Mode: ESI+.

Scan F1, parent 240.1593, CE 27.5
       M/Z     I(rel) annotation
   55.0550        233    C4H7+
   67.0550        646    C5H7+
   69.0707        224    C5H9+
   72.0451        106  C3H6NO+
   79.0549        606    C6H7+
   81.0705       1000    C6H9+
   83.0498        113   C5H7O+
   83.0863        209   C6H11+
   91.0548        322    C7H7+
   93.0704        736    C7H9+
   95.0859        244   C7H11+
  105.0702        157    C8H9+
  107.0859        528   C8H11+
  121.1013        140   C9H13+
  123.1173        296   C9H15+
  131.0858        124  C10H11+
  133.1011        222  C10H13+
  135.1169        109  C10H15+
  149.1327        468 C11H17+ (loss of C2H5NO3)
  159.1174        249 C12H15+ (loss of CH7NO3)
  195.1379        430 C12H19O2+ (loss of CH3NO)
  204.1384        113 C13H18NO+ (loss of 2 H2O)
-> Ion C13H22NO3+, likely [M+H]+ of C13H21NO3; structure open. Estimated probability 0.71.

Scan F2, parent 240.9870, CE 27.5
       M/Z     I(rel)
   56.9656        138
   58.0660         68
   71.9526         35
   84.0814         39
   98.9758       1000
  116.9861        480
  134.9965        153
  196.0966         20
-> Reads as inorganic or metal-containing ion. Estimated probability 0.80.

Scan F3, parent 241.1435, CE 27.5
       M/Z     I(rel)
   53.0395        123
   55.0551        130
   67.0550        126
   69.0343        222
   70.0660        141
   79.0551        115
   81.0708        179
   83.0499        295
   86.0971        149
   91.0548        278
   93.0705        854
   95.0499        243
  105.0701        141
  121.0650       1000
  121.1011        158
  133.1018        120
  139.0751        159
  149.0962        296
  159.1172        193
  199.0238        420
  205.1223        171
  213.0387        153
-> Precursor loses 2 H2O to 205.1223. Fragments with one fitting formula: 149.0962 C10H13O+, 133.1018 C10H13+, 121.1011 C9H13+, 121.0650 C8H9O+, 105.0701 C8H9+, 95.0499 C6H7O+, 93.0705 C7H9+, 91.0548 C7H7+, 86.0971 C5H12N+. Formula: undetermined. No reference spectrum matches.

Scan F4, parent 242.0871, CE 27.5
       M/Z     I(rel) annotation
   56.9656        110
   58.0660        490
   59.0694        140
   83.0611        487
   84.0450        280
   84.0815        596
   85.0849        127
   86.0971        370
   98.9759        270
  101.0237        107  C4H5O3+
  104.1075       1000
  105.1106        243
  115.0392        170  C5H7O3+
  116.9864        197
  119.0191        343
  129.1026        247
  134.9967        150
  157.0134        153 C6H5O5+ (loss of CH11NO3)
  177.0097        410
  189.0394        380 C7H9O6+ (loss of 2 H2O + NH3)
  197.1010        160
  219.0199        543
-> Tentative composition C7H16NO8+. This spectrum alone may not be enough to confirm it. Estimated probability 0.55.

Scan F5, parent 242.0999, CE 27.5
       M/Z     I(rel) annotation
   56.0503         23   C3H6N+
   56.9655         13
   69.0709         15    C5H9+
   70.0659         60   C4H8N+
   81.0340         12   C5H5O+
   84.0451        167  C4H6NO+
   84.0813         28  C5H10N+
   86.0970        219  C5H12N+
   98.9758         31
  110.0716         12
  112.0371         78 C3H7NNaO2+
  116.0707         13 C5H10NO2+
  116.9861         31
  132.1020         81 C6H14NO2+
  134.9966         17
  152.0708         12 C8H10NO2+ (loss of CH7NaO3)
  153.0522         70 C6H10NaO3+ (loss of C3H7NO2)
  196.0970         20
  197.1285         62
  224.0898         86 C9H15NNaO4+ (loss of H2O)
  224.1650         22
  242.0999       1000 C9H17NNaO5+ precursor
-> [M+Na]+ of C9H17NO5; best candidate, uncertain: pantothenic acid, CC(C)(CO)C(O)C(=O)NCCC(=O)O. Estimated probability 0.57.
Candidates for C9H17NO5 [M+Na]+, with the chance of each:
pantothenic acid, CC(C)(CO)C(O)C(=O)NCCC(=O)O (0.57)
none of these (0.43)

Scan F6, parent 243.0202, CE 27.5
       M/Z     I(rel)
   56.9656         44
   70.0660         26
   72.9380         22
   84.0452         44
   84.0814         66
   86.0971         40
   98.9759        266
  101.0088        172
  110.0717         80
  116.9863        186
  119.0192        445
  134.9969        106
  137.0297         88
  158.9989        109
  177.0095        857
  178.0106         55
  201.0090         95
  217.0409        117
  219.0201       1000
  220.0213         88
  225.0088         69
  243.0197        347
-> Formula: undetermined. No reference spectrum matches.

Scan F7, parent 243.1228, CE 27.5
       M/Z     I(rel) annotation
   67.0550        140    C5H7+
   79.0550        312    C6H7+
   81.0707        164    C6H9+
   84.0813         81
   86.0975         86
   91.0547        182    C7H7+
   95.0499         90   C6H7O+
   95.0857         85   C7H11+
   98.9756        165
  105.0703        182    C8H9+
  107.0496        323   C7H7O+
  109.1015        350   C8H13+
  116.9859         90
  119.0854         84   C9H11+
  137.0963        457  C9H13O+
  143.0860        120  C11H11+
  147.0806        259 C10H11O+ (loss of C2H8O4)
  154.0926         88
  161.0962       1000 C11H13O+ (loss of CH6O4)
  165.0909        713 C10H13O2+ (loss of C2H6O3)
  179.1068        147 C11H15O2+ (loss of CH2O2 + H2O)
  207.1016        114 C12H15O3+ (loss of 2 H2O)
-> Tentative composition C12H19O5+. This spectrum alone may not be enough to confirm it. Estimated probability 0.72.

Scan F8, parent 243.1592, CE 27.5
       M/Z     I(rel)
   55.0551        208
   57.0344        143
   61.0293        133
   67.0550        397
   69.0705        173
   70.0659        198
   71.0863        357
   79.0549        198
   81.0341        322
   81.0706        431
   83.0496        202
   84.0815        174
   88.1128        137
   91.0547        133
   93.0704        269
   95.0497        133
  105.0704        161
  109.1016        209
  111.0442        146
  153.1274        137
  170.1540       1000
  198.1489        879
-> Fragments with one fitting formula: 170.1540 C10H20NO+, 153.1274 C10H17O+, 111.0442 C6H7O2+, 109.1016 C8H13+, 95.0497 C6H7O+, 93.0704 C7H9+, 88.1128 C5H14N+, 84.0815 C5H10N+, 83.0496 C5H7O+, 81.0706 C6H9+, 81.0341 C5H5O+, 69.0705 C5H9+. Formula: undetermined. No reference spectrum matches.

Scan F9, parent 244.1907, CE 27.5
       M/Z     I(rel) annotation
   55.0551         31    C4H7+
   56.0503         25   C3H6N+
   58.0660        153   C3H8N+
   67.0549         40    C5H7+
   69.0706         26    C5H9+
   70.0660        125   C4H8N+
   72.0815        179  C4H10N+
   79.0548         25    C6H7+
   81.0706        127    C6H9+
   84.0815        107  C5H10N+
   86.0971         82  C5H12N+
   91.0547         25    C7H7+
   93.0704         72    C7H9+
   95.0861         72   C7H11+
   98.0968         32  C6H12N+
  107.0859         43   C8H11+
  109.1015         23   C8H13+
  135.1166         22
  177.1275         23 C12H17O+ (loss of CH9NO2)
  208.1697        144 C13H22NO+ (loss of 2 H2O)
  226.1802        552 C13H24NO2+ (loss of H2O)
  244.1909       1000 C13H26NO3+ precursor
-> Ion C13H26NO3+, likely [M+H]+ of C13H25NO3; structure open. Estimated probability 0.84.

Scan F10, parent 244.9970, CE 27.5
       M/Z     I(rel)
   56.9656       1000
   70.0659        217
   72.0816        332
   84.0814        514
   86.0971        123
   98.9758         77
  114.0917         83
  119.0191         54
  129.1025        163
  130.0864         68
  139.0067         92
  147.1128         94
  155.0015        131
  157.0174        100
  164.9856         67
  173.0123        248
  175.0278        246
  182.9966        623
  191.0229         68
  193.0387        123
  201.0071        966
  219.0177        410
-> Precursor loses CO2 to 201.0071. Formula: undetermined. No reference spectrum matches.

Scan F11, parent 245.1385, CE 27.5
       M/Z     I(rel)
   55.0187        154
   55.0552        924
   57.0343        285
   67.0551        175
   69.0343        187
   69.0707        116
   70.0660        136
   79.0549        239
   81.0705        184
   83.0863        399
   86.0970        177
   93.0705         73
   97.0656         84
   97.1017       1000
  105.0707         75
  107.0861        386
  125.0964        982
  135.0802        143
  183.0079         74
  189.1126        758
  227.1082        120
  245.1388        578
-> Precursor loses C6H10O5 to 83.0863. Fragments with one fitting formula: 125.0964 C8H13O+, 107.0861 C8H11+, 97.1017 C7H13+, 93.0705 C7H9+, 86.0970 C5H12N+, 81.0705 C6H9+, 79.0549 C6H7+. Formula: undetermined. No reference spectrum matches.

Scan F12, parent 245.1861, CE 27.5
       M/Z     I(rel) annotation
   70.0659         38
   72.0815         21
   84.0814         37
   86.0971       1000  C5H12N+
  132.1019         51 C6H14NO2+
  199.1814         31
  227.1838         38
-> [M+H]+ of C12H24N2O3; a weak lead is H-Leu-Ile-OH, CCC(C)C(NC(=O)C(N)CC(C)C)C(=O)O or something close to it. Likely class: Carboxylic acids and derivatives. Estimated probability 0.56.

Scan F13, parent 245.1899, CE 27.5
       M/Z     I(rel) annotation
   67.0551        119    C5H7+
   79.0550        153    C6H7+
   81.0705        103    C6H9+
   91.0548        196    C7H7+
   93.0705        179    C7H9+
   95.0861        355   C7H11+
  105.0703        266    C8H9+
  107.0860        148   C8H11+
  117.0701        166    C9H9+
  119.0858        324   C9H11+
  131.0856        356  C10H11+
  133.1015        178  C10H13+
  143.0855        159  C11H11+
  145.1012        541  C11H13+
  147.1166        115 C11H15+ (loss of C6H10O)
  157.1016        189 C12H13+ (loss of C5H12O)
  159.1168        280 C12H15+ (loss of C5H10O)
  171.1169        267 C13H15+ (loss of C4H10O)
  185.1327        253 C14H17+ (loss of C3H8O)
  187.1482       1000 C14H19+ (loss of C3H6O)
  227.1796        407 C17H23+ (loss of H2O)
  245.1901        548 C17H25O+ precursor
-> Tentatively the lipid FA 17:4 (C17H26O2, [M+H-H2O]+). Estimated probability 0.69.

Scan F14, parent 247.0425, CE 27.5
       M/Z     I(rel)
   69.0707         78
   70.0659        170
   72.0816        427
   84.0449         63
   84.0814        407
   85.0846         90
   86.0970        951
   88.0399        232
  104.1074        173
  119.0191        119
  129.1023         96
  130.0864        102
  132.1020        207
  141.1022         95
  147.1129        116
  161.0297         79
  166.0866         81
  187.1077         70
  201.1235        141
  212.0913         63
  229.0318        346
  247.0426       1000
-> Precursor loses H2O to 229.0318. Fragments with one fitting formula: 88.0399 C3H6NO2+, 84.0449 C4H6NO+. Formula: undetermined. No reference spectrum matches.

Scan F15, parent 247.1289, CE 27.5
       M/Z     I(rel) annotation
   55.0551        115    C4H7+
   56.0504         28
   69.0707         49    C5H9+
   70.0660         45   C4H8N+
   72.0816       1000  C4H10N+
   84.0451        155  C4H6NO+
   84.0815         75  C5H10N+
   86.0971        940  C5H12N+
  101.0089         53
  102.0555         37
  104.1075        327 C5H14NO+
  118.0866         57 C5H12NO2+
  119.0193         72
  130.0500         61 C5H8NO3+
  145.0347         94
  148.0605        201 C5H10NO4+ (loss of C5H9NO)
  155.0193         22
  173.0297         47
  183.1123         21
  202.8910         42
  217.0194         41
  247.1292         86 C10H19N2O5+ precursor
-> Likely Val-Glu, CC(C)C(N)C(=O)NC(CCC(=O)O)C(=O)O or a close isomer (C10H18N2O5, [M+H]+). Estimated probability 0.70.
Candidates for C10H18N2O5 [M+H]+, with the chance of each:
Val-Glu, CC(C)C(N)C(=O)NC(CCC(=O)O)C(=O)O (0.70)
none of these (0.30)

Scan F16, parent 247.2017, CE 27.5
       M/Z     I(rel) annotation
   55.0551         38
   60.0816         33
   70.0658         24
   72.0816        358  C4H10N+
   84.0451         57  C4H6NO+
   84.0814         31
   86.0971        361  C5H12N+
  101.0089         26
  104.1075       1000 C5H14NO+
  118.0864         20
  119.0192         29
  130.0503         27
  145.0348         31
  148.0605         57
-> Tentative composition C12H27N2O3+. Estimated probability 0.70.

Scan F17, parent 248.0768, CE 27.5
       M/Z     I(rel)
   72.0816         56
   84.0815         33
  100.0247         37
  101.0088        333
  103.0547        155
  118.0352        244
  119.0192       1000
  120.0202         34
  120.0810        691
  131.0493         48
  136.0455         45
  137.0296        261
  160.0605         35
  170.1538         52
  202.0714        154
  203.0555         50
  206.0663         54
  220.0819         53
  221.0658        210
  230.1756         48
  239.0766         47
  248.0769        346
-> Precursor loses HCN to 221.0658, CH2O2 to 202.0714. Formula: undetermined. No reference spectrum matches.

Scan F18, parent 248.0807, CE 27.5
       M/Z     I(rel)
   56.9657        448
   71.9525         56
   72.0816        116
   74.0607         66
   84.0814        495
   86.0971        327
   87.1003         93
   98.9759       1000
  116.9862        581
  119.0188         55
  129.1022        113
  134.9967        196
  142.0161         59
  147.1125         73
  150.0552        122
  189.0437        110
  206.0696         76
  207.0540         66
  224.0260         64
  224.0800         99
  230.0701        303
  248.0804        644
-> Likely calcium adduct ion: CaC8H18NO5+. Estimated probability 0.68.

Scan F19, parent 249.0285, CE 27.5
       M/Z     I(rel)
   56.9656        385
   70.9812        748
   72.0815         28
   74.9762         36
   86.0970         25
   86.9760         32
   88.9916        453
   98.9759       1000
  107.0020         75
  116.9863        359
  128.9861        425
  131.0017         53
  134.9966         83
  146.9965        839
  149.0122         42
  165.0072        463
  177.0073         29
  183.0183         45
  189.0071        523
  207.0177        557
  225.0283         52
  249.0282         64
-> Likely calcium adduct ion: CaC7H13O7+. Estimated probability 0.91.

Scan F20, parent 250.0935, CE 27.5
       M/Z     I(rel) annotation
   98.9846        215
  136.0618       1000  C5H6N5+
  250.0930        136 C10H12N5O3+ precursor
-> Tentative composition C10H12N5O3+. Estimated probability 0.62.
Candidates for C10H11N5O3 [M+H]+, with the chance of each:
Nc1ncnc2c1ncn2C1OC(CO)C2OC21 (0.14)
2-(6-aminopurin-9-yl)-5-methylideneoxolane-3,4-diol, C=C1OC(n2cnc3c(N)ncnc32)C(O)C1O (0.05)
Nc1ncnc2c1ncn2C1OC(CO)=CC1O (0.05)
Nc1ncnc2c1ncn2C1OC(CO)C1C=O (0.05)
none of these (0.71)

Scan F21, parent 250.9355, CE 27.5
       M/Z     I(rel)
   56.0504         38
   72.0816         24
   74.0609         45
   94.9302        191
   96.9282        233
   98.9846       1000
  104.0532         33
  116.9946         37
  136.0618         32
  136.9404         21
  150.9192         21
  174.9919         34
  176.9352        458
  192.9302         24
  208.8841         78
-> Reads as inorganic or metal-containing ion. Estimated probability 0.80.

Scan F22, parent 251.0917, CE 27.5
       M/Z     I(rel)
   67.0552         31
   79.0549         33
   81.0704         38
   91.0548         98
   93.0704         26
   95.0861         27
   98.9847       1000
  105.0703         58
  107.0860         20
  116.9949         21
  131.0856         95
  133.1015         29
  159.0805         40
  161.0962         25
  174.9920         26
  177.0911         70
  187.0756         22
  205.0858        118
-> Tentative composition C13H15O5+. Some main peaks are unassigned, so the spectrum may be mixed.
